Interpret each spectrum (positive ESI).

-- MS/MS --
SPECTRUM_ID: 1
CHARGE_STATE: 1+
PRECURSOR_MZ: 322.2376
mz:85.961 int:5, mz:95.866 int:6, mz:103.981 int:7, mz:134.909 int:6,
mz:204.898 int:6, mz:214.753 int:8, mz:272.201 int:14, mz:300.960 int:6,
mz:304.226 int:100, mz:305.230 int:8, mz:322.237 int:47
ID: The ion is C19H32NO3+. A better scan would help confirm this. Confidence 0.97. It comes off at 262 s.
Peak assignments: m/z 272.201 C18H26NO+ (CH6O2 lost); m/z 304.226 C19H30NO2+ (H2O lost); m/z 322.237 C19H32NO3+ precursor
Structure candidates for C19H31NO3 [M+H]+, most likely first: CCCCCCCCC1CCC(O)c2[nH]c(C)c(OC)c(=O)c21 14%; CCCCCCCCC1CCCc2[nH]c(CO)c(OC)c(=O)c21 4%; none of these 82%

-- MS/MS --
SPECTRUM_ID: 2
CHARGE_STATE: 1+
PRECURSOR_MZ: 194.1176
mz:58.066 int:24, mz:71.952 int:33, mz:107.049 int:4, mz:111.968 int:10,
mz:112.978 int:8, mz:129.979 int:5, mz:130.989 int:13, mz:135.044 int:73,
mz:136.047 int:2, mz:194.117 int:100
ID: Likely formula C11H16NO2 ([M]+, ion C11H16NO2+). Confidence 0.81. It comes off at 263 s.
Peak assignments: m/z 58.066 C3H8N+ (C8H8O2 lost); m/z 107.049 C7H7O+ (C4H9NO lost); m/z 135.044 C8H7O2+ (C3H9N lost); m/z 194.117 C11H16NO2+ precursor
Structure candidates for C11H16NO2 [M]+, most likely first: (4-carboxyphenyl)methyl-trimethylazanium, C[N+](C)(C)Cc1ccc(C(=O)O)cc1 48%; (3-carboxyphenyl)methyl-trimethylazanium, C[N+](C)(C)Cc1cccc(C(=O)O)c1 3%; none of these 49%

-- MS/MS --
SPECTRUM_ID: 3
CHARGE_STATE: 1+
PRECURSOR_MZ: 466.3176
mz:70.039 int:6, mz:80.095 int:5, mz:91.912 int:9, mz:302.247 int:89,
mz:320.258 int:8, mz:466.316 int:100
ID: [M+H]+ of C26H43NO6; a weak lead is glycocholic acid, CC(CCC(=O)NCC(=O)O)C1CCC2C3C(O)CC4CC(O)CCC4(C)C3CC(O)C12C or something close to it. A better scan would help confirm this. Confidence 0.54. It comes off at 267 s.
Peak assignments: m/z 302.247 C20H32NO+ (C6H12O5 lost); m/z 320.258 C20H34NO2+ (C6H10O4 lost); m/z 466.316 C26H44NO6+ precursor
Structure candidates for C26H43NO6 [M+H]+, most likely first: glycocholic acid, CC(CCC(=O)NCC(=O)O)C1CCC2C3C(O)CC4CC(O)CCC4(C)C3CC(O)C12C 7%; CC(CCC(=O)NCC(=O)O)C1CCC2C3CC(O)C4C(O)CCCC4(C)C3CC(O)C12C 6%; CC(CCC=O)C1CCC2C3C(O)CC4CC(O)(NCC(=O)O)CCC4(C)C3CC(O)C12C 6%; CC(CCC(=O)NCC(=O)O)C1CCC2C3(O)CCC4CC(O)CCC4(C)C3CC(O)C12C 5%; CC(CCC(=O)O)C1CCC2C3C(O)CC4CC(OC(=O)CN)CCC4(C)C3CC(O)C12C 5%; none of these 71%

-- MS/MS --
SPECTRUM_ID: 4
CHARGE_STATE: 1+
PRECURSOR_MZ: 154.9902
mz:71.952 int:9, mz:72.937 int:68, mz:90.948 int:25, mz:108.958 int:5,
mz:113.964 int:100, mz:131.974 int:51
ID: Reads as inorganic or metal-containing ion. Confidence 0.80. It comes off at 263 s.

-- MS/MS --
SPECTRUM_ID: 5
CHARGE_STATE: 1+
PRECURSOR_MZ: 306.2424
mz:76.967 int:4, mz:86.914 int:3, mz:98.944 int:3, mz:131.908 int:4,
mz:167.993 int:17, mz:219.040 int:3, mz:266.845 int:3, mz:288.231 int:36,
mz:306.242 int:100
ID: The ion is C19H32NO2+. A better scan would help confirm this. It comes off at 269 s.

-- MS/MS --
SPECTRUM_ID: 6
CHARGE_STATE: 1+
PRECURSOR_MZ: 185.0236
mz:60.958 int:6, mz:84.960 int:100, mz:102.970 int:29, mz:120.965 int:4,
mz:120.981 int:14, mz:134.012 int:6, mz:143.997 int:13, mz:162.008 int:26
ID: Likely calcium adduct ion: CaC5H9N2O3+. Confidence 0.93. It comes off at 265 s.

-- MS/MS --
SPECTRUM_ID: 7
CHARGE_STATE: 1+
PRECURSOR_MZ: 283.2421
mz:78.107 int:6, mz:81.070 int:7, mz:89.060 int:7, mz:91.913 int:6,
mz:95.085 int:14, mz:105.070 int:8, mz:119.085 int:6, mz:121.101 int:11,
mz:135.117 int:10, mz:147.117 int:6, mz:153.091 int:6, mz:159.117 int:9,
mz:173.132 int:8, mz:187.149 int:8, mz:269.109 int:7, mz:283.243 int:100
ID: Ion formula probably C21H31+. Confidence 0.85. It comes off at 268 s.
Peak assignments: m/z 81.070 C6H9+; m/z 95.085 C7H11+ (C14H20 lost); m/z 105.070 C8H9+ (C13H22 lost); m/z 119.085 C9H11+ (C12H20 lost); m/z 121.101 C9H13+ (C12H18 lost); m/z 135.117 C10H15+ (C11H16 lost); m/z 147.117 C11H15+ (C10H16 lost); m/z 159.117 C12H15+ (C9H16 lost); m/z 173.132 C13H17+ (C8H14 lost); m/z 187.149 C14H19+ (C7H12 lost); m/z 283.243 C21H31+ precursor

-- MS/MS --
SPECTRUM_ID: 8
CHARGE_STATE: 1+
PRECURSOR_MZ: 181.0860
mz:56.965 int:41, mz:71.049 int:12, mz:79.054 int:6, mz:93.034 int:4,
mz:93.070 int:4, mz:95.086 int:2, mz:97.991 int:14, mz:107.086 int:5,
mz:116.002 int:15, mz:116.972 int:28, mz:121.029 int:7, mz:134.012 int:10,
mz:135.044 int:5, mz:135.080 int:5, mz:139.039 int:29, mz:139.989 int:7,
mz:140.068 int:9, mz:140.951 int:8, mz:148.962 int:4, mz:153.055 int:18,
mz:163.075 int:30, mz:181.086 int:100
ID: Likely formula C10H12O3 ([M+H]+, ion C10H13O3+). It comes off at 265 s.

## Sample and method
Sample origin: Homo sapiens
MS platform: Q Exactive
Preparation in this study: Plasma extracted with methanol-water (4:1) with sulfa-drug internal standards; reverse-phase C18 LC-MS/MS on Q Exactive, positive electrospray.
Sample metadata: material: blood plasma; clinical group: sleep deprivation; extract: methanol-water (4:1); sampling clock time: 23:15; time: Visit2; method: C18 positive mode Q Exactive
Study: ONR Primary - Human-Plasma
Accession: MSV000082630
